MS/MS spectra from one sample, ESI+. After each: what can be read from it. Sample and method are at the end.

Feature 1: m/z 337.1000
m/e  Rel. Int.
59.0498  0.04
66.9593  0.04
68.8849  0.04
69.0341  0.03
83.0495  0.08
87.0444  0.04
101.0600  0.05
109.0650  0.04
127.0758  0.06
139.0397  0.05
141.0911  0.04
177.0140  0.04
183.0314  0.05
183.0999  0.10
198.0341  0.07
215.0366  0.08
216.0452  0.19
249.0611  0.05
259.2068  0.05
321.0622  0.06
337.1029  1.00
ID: Small ions: 139.0397 C7H7O3+, 127.0758 C7H11O2+, 109.0650 C7H9O+, 101.0600 C5H9O2+, 87.0444 C4H7O2+, 83.0495 C5H7O+, 69.0341 C4H5O+, 59.0498 C3H7O+. Elutes at 52 s.

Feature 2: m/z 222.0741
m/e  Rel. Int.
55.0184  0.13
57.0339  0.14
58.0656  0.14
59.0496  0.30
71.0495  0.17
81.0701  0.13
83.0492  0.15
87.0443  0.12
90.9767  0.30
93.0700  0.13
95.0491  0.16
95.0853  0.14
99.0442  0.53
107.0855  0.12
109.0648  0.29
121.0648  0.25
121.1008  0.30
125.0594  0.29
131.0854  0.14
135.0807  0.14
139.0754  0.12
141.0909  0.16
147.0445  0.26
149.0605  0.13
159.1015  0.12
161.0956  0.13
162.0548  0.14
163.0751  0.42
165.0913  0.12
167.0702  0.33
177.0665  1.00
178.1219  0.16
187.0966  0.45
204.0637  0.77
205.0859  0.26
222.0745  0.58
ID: Likely formula C9H13NO4 ([M+Na]+, ion C9H13NNaO4+). This scan alone may not settle the call. Elutes at 48 s.
Fragment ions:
  55.0184: C3H3O+
  57.0339: C3H5O+
  58.0656: C3H8N+
  59.0496: C3H7O+
  71.0495: C4H7O+
  81.0701: C6H9+
  83.0492: C5H7O+
  87.0443: C4H7O2+
  93.0700: C7H9+
  95.0491: C6H7O+
  95.0853: C7H11+
  99.0442: C5H7O2+
  107.0855: C8H11+
  109.0648: C7H9O+
  121.0648: C8H9O+
  125.0594: C7H9O2+ (loss of C2H4NNaO2)
  135.0807: C9H11O+ (loss of H2NNaO3)
  139.0754: C8H11O2+ (loss of CH2NNaO2)
  141.0909: C8H13O2+ (loss of CNNaO2)
  147.0445: C9H7O2+ (loss of H6NNaO2)
  149.0605: C9H9O2+ (loss of H4NNaO2)
  162.0548: C9H8NO2+ (loss of H5NaO2)
  167.0702: C9H11O3+ (loss of H2NNaO)
  204.0637: C9H11NNaO3+ (loss of H2O)
  222.0745: C9H13NNaO4+ precursor

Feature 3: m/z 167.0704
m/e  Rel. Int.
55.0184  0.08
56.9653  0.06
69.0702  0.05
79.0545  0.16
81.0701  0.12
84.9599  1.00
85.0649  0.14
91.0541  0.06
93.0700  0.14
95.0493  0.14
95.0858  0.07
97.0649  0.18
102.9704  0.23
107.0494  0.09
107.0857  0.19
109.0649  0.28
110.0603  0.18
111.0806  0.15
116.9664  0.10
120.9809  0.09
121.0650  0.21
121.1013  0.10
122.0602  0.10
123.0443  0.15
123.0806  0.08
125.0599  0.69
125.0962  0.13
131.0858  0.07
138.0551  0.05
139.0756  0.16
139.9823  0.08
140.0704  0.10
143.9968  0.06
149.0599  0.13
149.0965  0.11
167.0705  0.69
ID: Likely formula C9H10O3 ([M+H]+, ion C9H11O3+). Elutes at 46 s.
Possible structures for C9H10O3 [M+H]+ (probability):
  3-phenyllactic acid, O=C(O)C(O)Cc1ccccc1: 0.06
  3-[5-(hydroxymethyl)furan-2-yl]-2-methylprop-2-enal, CC(C=O)=Cc1ccc(CO)o1: 0.04
  other: 0.90
Fragment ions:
  55.0184: C3H3O+
  69.0702: C5H9+ (loss of C4H2O3)
  79.0545: C6H7+ (loss of C3H4O3)
  81.0701: C6H9+ (loss of C3H2O3)
  85.0649: C5H9O+ (loss of C4H2O2)
  91.0541: C7H7+ (loss of C2H4O3)
  93.0700: C7H9+ (loss of C2H2O3)
  95.0493: C6H7O+ (loss of C3H4O2)
  95.0858: C7H11+ (loss of C2O3)
  97.0649: C6H9O+ (loss of C3H2O2)
  107.0494: C7H7O+ (loss of C2H4O2)
  109.0649: C7H9O+ (loss of C2H2O2)
  111.0806: C7H11O+ (loss of C2O2)
  121.0650: C8H9O+ (loss of CH2O2)
  123.0443: C7H7O2+ (loss of C2H4O)
  125.0599: C7H9O2+ (loss of C2H2O)
  139.0756: C8H11O2+ (loss of CO)
  149.0599: C9H9O2+ (loss of H2O)
  167.0705: C9H11O3+ precursor

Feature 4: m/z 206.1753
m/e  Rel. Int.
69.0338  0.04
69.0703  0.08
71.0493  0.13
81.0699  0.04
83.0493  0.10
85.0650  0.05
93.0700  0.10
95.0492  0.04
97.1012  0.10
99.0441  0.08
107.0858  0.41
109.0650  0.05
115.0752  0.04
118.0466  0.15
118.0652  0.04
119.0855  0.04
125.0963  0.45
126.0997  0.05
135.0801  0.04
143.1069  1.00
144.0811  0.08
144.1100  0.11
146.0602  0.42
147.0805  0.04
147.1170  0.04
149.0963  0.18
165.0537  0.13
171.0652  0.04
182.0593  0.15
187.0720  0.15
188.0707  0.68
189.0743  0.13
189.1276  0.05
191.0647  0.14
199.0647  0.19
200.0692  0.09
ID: Likely formula C10H20O3 ([M+NH4]+, ion C10H24NO3+). Elutes at 53 s.

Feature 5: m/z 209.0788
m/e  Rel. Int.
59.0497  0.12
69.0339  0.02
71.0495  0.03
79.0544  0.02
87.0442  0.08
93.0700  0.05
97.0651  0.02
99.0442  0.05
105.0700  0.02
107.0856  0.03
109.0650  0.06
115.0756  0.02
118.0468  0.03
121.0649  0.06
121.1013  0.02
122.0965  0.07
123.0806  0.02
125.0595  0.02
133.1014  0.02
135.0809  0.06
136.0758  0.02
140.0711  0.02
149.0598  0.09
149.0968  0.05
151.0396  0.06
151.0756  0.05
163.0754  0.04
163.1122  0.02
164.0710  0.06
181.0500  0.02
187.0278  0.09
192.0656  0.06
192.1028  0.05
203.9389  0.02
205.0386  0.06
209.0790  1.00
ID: Likely formula C9H14O4 ([M+Na]+, ion C9H14NaO4+). Another ion of the same compound would help confirm this. Elutes at 51 s.
Fragment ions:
  59.0497: C3H7O+
  69.0339: C4H5O+
  71.0495: C4H7O+
  79.0544: C6H7+
  87.0442: C4H7O2+
  93.0700: C7H9+
  97.0651: C6H9O+
  99.0442: C5H7O2+
  105.0700: C8H9+
  107.0856: C8H11+
  109.0650: C7H9O+
  115.0756: C6H11O2+ (loss of C3H3NaO2)
  121.0649: C8H9O+ (loss of CH5NaO3)
  125.0595: C7H9O2+ (loss of C2H5NaO2)
  135.0809: C9H11O+ (loss of H3NaO3)
  149.0598: C9H9O2+ (loss of H5NaO2)
  151.0756: C9H11O2+ (loss of H3NaO2)
  209.0790: C9H14NaO4+ precursor

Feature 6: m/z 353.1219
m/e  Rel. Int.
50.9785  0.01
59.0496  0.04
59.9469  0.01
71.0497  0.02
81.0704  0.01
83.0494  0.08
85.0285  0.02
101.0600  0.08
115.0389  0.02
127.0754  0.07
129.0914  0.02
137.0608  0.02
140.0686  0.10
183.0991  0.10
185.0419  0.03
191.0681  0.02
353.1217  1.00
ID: Likely formula C15H22O8 ([M+Na]+, ion C15H22NaO8+). This scan alone may not settle the call. Elutes at 51 s.
Fragment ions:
  59.0496: C3H7O+
  71.0497: C4H7O+
  81.0704: C6H9+
  83.0494: C5H7O+
  85.0285: C4H5O2+
  101.0600: C5H9O2+
  115.0389: C5H7O3+
  127.0754: C7H11O2+
  129.0914: C7H13O2+
  137.0608: C8H9O2+
  183.0991: C8H16NaO3+
  185.0419: C6H10NaO5+
  191.0681: C9H12NaO3+
  353.1217: C15H22NaO8+ precursor

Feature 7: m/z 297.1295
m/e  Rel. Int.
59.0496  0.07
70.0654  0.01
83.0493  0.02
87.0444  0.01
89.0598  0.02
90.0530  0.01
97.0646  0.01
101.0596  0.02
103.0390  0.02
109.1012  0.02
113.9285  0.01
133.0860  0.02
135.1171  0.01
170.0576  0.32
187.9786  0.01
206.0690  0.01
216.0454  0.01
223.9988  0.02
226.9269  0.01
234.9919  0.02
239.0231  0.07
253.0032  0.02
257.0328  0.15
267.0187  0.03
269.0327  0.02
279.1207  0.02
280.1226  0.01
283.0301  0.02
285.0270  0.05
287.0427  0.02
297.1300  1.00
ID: Small ions: 103.0390 C4H7O3+, 89.0598 C4H9O2+, 83.0493 C5H7O+, 59.0496 C3H7O+. Elutes at 52 s.

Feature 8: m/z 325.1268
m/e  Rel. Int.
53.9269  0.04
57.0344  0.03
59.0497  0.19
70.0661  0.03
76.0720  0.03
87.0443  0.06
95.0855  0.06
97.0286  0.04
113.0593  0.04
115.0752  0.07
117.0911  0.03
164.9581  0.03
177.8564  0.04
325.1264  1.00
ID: Small ions: 97.0286 C5H5O2+, 95.0855 C7H11+, 87.0443 C4H7O2+, 70.0661 C4H8N+, 59.0497 C3H7O+, 57.0344 C3H5O+. Commonly read as 70.0661 (proline immonium), though other structures fit. Elutes at 47 s.

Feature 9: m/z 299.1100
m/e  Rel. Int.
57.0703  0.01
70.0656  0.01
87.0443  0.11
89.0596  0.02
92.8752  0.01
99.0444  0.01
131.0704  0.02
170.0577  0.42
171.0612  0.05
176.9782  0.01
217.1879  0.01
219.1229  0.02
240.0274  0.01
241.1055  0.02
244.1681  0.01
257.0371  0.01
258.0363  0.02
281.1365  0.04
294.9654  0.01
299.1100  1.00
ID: Ion formula probably C12H20NaO7+. This scan alone may not settle the call. Elutes at 48 s.
Possible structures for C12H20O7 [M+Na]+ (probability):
  Triethyl citrate, CCOC(=O)CC(O)(CC(=O)OCC)C(=O)OCC: 0.24
  3R-[3R-(3R-Hydroxybutyryloxy)-butyryloxy)buteric acid, CC(O)CC(=O)OC(C)CC(=O)OC(C)CC(=O)O: 0.03
  other: 0.73
Fragment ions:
  87.0443: C4H7O2+
  89.0596: C4H9O2+
  170.0577: C8H10O4+•
  219.1229: C10H19O5+ (loss of C2HNaO2)
  241.1055: C10H18NaO5+ (loss of C2H2O2)
  299.1100: C12H20NaO7+ precursor

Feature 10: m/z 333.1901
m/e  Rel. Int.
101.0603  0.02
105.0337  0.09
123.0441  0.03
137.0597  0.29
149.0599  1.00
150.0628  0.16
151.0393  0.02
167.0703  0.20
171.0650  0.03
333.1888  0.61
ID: Formula candidates: C16H29O7+ (score 0.56, explains 74%). If right, neutral C16H28O7, [M+H]+. Under C16H29O7+: fragments: 167.0703 C9H11O3+, 149.0599 C9H9O2+, 137.0597 C8H9O2+, 105.0337 C7H5O+. Elutes at 45 s.

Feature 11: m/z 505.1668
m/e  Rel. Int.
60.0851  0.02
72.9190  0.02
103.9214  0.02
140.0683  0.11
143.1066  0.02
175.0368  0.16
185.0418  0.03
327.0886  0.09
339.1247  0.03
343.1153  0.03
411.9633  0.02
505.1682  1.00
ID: Likely formula C23H30O11 ([M+Na]+, ion C23H30NaO11+). Elutes at 54 s.
Possible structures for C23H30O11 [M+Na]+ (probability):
  COc1cc(C(CO)C(O)c2ccc(OC3OC(CO)C(O)C(O)C3O)c(OC)c2)ccc1O: 0.15
  other: 0.85
Fragment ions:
  143.1066: C8H15O2+
  175.0368: C8H8NaO3+
  185.0418: C6H10NaO5+
  327.0886: C9H20NaO11+
  339.1247: C20H19O5+
  343.1153: C17H20NaO6+
  505.1682: C23H30NaO11+ precursor

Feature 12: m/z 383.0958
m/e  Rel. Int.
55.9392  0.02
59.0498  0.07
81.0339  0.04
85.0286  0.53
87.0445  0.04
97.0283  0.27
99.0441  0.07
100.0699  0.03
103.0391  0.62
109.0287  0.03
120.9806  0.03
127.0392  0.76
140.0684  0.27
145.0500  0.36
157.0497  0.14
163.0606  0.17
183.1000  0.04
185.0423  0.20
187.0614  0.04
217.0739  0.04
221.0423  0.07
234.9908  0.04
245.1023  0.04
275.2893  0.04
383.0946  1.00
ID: Likely formula C15H20O10 ([M+Na]+, ion C15H20NaO10+). Elutes at 51 s.
Fragment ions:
  59.0498: C3H7O+
  81.0339: C5H5O+
  85.0286: C4H5O2+
  87.0445: C4H7O2+
  97.0283: C5H5O2+
  99.0441: C5H7O2+
  103.0391: C4H7O3+
  109.0287: C6H5O2+
  127.0392: C6H7O3+
  145.0500: C6H9O4+
  157.0497: C7H9O4+
  163.0606: C6H11O5+
  183.1000: C8H16NaO3+
  185.0423: C6H10NaO5+
  221.0423: C9H10NaO5+
  245.1023: C11H17O6+
  383.0946: C15H20NaO10+ precursor

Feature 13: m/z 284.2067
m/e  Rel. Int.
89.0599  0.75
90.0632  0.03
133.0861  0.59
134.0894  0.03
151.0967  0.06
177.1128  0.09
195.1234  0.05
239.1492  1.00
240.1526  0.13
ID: Tentatively 3,6,9,12,15-Pentaoxaheptadecan-1-ol, CCOCCOCCOCCOCCOCCO (C12H26O6, [M+NH4]+). Likely class: Organooxygen compounds. Elutes at 53 s.
Possible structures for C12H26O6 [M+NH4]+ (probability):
  3,6,9,12,15-Pentaoxaheptadecan-1-ol, CCOCCOCCOCCOCCOCCO: 0.55
  other: 0.45
Fragment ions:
  89.0599: C4H9O2+
  133.0861: C6H13O3+
  151.0967: C6H15O4+
  195.1234: C8H19O5+ (loss of C4H11NO)
  239.1492: C10H23O6+ (loss of C2H7N)

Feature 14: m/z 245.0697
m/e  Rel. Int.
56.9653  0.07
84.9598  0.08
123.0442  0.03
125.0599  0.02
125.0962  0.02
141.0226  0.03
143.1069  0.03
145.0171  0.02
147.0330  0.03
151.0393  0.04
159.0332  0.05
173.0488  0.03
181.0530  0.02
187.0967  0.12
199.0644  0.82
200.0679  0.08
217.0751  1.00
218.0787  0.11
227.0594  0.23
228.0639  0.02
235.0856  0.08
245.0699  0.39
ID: Reads as metal adduct ion. Elutes at 53 s.

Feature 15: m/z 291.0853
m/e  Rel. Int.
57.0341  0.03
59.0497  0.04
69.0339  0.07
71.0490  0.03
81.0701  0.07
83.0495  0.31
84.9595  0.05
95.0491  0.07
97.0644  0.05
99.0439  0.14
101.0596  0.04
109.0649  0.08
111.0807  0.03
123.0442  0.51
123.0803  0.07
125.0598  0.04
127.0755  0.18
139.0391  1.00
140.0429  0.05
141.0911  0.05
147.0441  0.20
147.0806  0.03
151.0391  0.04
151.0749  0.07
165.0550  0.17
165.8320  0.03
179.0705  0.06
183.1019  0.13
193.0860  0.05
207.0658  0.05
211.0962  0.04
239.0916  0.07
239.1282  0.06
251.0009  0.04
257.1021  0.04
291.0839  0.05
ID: Likely epicatechin, Oc1cc(O)c2c(c1)OC(c1ccc(O)c(O)c1)C(O)C2 (C15H14O6, [M+H]+). Elutes at 46 s.
Possible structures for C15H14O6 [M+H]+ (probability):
  epicatechin, Oc1cc(O)c2c(c1)OC(c1ccc(O)c(O)c1)C(O)C2: 0.78
  3`,4,4`,5,7-Pentahydroxyflavan, Oc1cc(O)c2c(c1)OC(c1ccc(O)c(O)c1)CC2O: 0.03
  other: 0.19
Fragment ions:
  59.0497: C3H7O+
  69.0339: C4H5O+
  81.0701: C6H9+
  83.0495: C5H7O+
  95.0491: C6H7O+
  97.0644: C6H9O+
  99.0439: C5H7O2+
  109.0649: C7H9O+
  123.0442: C7H7O2+
  125.0598: C7H9O2+
  127.0755: C7H11O2+
  139.0391: C7H7O3+
  147.0441: C9H7O2+
  151.0391: C8H7O3+
  151.0749: C9H11O2+
  165.0550: C9H9O3+
  179.0705: C10H11O3+
  193.0860: C11H13O3+ (loss of C4H2O3)
  207.0658: C11H11O4+ (loss of C4H4O2)
  291.0839: C15H15O6+ precursor

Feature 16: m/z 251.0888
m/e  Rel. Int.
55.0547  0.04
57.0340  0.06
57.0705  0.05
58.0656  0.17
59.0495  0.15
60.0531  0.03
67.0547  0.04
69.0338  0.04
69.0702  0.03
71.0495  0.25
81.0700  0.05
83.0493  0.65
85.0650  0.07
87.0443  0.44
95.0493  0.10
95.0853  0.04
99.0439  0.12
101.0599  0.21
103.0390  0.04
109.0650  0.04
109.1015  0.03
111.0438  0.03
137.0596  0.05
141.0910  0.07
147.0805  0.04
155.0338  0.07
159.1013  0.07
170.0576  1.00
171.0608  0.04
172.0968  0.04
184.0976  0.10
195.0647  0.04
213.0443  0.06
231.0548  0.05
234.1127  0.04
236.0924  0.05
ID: Ion formula probably C11H16NaO5+. Another ion of the same compound would help confirm this. Elutes at 47 s.
Fragment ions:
  57.0340: C3H5O+
  57.0705: C4H9+
  59.0495: C3H7O+
  71.0495: C4H7O+
  81.0700: C6H9+
  83.0493: C5H7O+
  85.0650: C5H9O+
  87.0443: C4H7O2+
  95.0493: C6H7O+
  99.0439: C5H7O2+
  101.0599: C5H9O2+
  137.0596: C8H9O2+
  141.0910: C8H13O2+
  155.0338: C7H7O4+ (loss of C4H9NaO)
  159.1013: C8H15O3+ (loss of C3HNaO2)
  170.0576: C8H10O4+•
  195.0647: C10H11O4+ (loss of CH5NaO)

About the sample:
Sample origin: Homo sapiens
Acquired on: Q Exactive
Study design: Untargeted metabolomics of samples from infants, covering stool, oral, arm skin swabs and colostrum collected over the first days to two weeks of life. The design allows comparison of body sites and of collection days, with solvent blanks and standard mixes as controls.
Run details: material: arm skin swab; method: C18 reverse phase, positive ESI, Q Exactive; extract: ethanol-water (9:1); time: day 2
